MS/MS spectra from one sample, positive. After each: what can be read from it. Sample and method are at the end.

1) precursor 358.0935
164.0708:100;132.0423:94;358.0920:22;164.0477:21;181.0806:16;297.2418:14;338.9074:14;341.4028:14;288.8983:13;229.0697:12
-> Likely COC(=O)Nc1ccccc1COc1ccn(-c2ccc(Cl)cc2)n1 (C18H16ClN3O3, [M+H]+). Observed at 7.2 min.

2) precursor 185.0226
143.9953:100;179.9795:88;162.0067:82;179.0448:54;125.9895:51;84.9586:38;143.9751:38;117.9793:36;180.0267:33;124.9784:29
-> Tentative composition C6H6ClN4O+. Much of the strong signal is not assigned to this ion. Observed at 8.3 min.

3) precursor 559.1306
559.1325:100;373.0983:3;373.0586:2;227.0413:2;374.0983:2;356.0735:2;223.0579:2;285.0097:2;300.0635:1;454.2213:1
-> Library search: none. Tentative formulas, best first: C23H27O16+ 0.58. If right, neutral C23H26O16, [M+H]+. Assuming C23H27O16+: assigned ions: 373.0983 C12H21O13+, 373.0586 C11H17O14+, 285.0097 C7H9O12+, 227.0413 C6H11O9+, 223.0579 C11H11O5+. Observed at 10.2 min.

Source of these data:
Species: Citrus sinensis
Mass spectrometer: maXis 4G
Preparation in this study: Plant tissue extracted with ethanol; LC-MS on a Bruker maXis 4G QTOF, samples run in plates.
Genotype: rootstock: Sour Orange
Strain: Parson Brown
Hlb disease rating: 1.5
Material: Budwood
Health: Survivor
Study: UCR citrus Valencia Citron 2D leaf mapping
